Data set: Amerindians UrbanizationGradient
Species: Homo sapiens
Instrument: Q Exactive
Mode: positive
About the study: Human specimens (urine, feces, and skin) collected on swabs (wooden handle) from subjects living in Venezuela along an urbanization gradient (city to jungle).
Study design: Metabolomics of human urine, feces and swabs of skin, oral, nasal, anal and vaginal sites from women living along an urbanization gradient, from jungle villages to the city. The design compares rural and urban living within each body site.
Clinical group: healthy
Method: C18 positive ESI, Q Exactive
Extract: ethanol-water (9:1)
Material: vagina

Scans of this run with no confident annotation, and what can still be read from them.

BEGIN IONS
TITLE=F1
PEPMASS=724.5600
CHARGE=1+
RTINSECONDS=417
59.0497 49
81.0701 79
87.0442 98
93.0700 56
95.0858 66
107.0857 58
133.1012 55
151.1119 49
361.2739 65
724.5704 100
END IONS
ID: By mass alone: 107.0857 C8H11+, 95.0858 C7H11+, 93.0700 C7H9+, 87.0442 C4H7O2+, 81.0701 C6H9+, 59.0497 C3H7O+. Ranked ion formulas (unconfirmed): C38H78NO11+, score 0.31. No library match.

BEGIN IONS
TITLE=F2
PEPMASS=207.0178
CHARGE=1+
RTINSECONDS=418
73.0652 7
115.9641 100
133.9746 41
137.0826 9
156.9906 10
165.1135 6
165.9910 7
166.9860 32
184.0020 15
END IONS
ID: Likely inorganic or metal-containing ion. A better scan would help confirm this.

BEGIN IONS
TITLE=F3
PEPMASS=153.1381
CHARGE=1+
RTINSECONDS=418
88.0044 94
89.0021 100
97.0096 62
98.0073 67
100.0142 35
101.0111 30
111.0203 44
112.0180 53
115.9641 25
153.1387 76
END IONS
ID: Best ion formula, uncertain: C9H17N2+. Another ion of the same compound would help confirm this. Much of the strong signal is not assigned to this ion.

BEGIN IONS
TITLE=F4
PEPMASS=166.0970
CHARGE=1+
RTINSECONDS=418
83.0605 20 C4H7N2+
102.9564 7
107.0605 7 C6H7N2+
116.9721 5
122.0713 50 C6H8N3+
124.0870 100 C6H10N3+
125.0822 75
125.9723 11
148.0868 9 C8H10N3+
166.0975 32 precursor
END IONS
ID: C8H12N3O+; most likely C8H11N3O as [M+H]+. No structure assigned.
Ranked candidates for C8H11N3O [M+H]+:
- N-[(2-methylpyrimidin-4-yl)methyl]acetamide, CC(=O)NCc1ccnc(C)n1 5%
- CC(=O)Cc1cnc(C)nc1N (in silico) 5%
- Cc1ncc(CCC=O)c(N)n1 (in silico) 3%
- none of these 87%

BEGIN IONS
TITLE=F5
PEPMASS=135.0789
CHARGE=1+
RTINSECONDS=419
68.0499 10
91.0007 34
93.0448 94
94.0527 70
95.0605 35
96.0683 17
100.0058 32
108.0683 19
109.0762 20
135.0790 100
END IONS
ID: Losses from the precursor: HCN to 108.0683. By mass alone: 95.0605 C5H7N2+, 93.0448 C5H5N2+, 68.0499 C4H6N+. Formula: undetermined. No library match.

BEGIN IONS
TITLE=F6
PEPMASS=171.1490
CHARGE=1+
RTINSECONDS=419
72.0448 47 C3H6NO+
83.0857 11 C6H11+
89.0711 73 C3H9N2O+
148.9774 12
171.1493 100 precursor
END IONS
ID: C9H19N2O+; most likely C9H18N2O as [M+H]+. No structure assigned.
Ranked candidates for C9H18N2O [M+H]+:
- 3-Cyclohexyl-1,1-dimethylurea, CN(C)C(=O)NC1CCCCC1 28%
- none of these 72%

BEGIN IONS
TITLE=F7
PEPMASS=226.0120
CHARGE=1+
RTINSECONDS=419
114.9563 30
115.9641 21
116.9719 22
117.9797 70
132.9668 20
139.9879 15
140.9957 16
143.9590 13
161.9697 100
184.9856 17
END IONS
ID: Likely inorganic or metal-containing ion.

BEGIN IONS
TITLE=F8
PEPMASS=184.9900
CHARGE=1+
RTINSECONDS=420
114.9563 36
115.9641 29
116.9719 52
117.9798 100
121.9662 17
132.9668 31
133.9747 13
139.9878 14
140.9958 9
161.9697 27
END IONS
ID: Likely inorganic or metal-containing ion.

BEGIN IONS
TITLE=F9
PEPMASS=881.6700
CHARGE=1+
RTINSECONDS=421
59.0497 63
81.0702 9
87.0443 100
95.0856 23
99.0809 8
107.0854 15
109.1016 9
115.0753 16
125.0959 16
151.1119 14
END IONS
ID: By mass alone: 109.1016 C8H13+, 107.0854 C8H11+, 99.0809 C6H11O+, 95.0856 C7H11+, 87.0443 C4H7O2+, 81.0702 C6H9+, 59.0497 C3H7O+. Formula: undetermined. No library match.

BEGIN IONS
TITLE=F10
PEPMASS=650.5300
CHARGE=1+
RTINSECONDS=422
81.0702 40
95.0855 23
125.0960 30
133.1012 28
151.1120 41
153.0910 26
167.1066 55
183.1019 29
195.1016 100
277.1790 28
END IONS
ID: By mass alone: 151.1120 C10H15O+, 95.0855 C7H11+, 81.0702 C6H9+. Ranked ion formulas (unconfirmed): C34H72N3O8+, score 0.13. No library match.

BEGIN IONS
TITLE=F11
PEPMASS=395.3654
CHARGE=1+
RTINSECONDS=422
57.0704 24 C4H9+
71.0859 30 C5H11+
81.0701 49 C6H9+
95.0857 30 C7H11+
133.1013 30
145.1014 48 C11H13+
147.1168 31 C11H15+
159.1170 42 C12H15+
354.3737 100
395.3688 82 precursor
END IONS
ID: C29H47+; most likely C29H50O2 as [M+H-2H2O]+. No structure assigned. Class: Steroids and steroid derivatives.

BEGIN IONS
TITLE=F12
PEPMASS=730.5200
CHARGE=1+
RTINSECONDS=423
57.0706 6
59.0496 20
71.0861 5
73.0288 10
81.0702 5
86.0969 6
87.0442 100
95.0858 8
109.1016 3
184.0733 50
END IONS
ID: By mass alone: 95.0858 C7H11+, 87.0442 C4H7O2+, 86.0969 C5H12N+, 81.0702 C6H9+, 73.0288 C3H5O2+, 71.0861 C5H11+, 59.0496 C3H7O+, 57.0706 C4H9+. Ranked ion formulas (unconfirmed): C43H73NO6P+, score 0.10. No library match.

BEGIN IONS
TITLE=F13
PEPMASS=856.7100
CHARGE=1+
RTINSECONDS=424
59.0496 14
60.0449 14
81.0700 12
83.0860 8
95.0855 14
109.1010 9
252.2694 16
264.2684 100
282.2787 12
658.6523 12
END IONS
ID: By mass alone: 109.1010 C8H13+, 95.0855 C7H11+, 83.0860 C6H11+, 81.0700 C6H9+, 60.0449 C2H6NO+, 59.0496 C3H7O+. Formula: undetermined. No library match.

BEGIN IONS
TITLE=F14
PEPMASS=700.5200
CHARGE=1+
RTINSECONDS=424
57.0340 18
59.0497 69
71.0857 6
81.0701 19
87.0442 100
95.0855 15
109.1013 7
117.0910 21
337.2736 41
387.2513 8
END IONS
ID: By mass alone: 109.1013 C8H13+, 95.0855 C7H11+, 87.0442 C4H7O2+, 81.0701 C6H9+, 71.0857 C5H11+, 59.0497 C3H7O+, 57.0340 C3H5O+. Formula: undetermined. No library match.

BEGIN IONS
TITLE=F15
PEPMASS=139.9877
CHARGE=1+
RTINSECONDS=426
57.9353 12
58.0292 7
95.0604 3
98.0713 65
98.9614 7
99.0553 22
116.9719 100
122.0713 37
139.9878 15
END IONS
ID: Likely inorganic or metal-containing ion. A better scan would help confirm this.
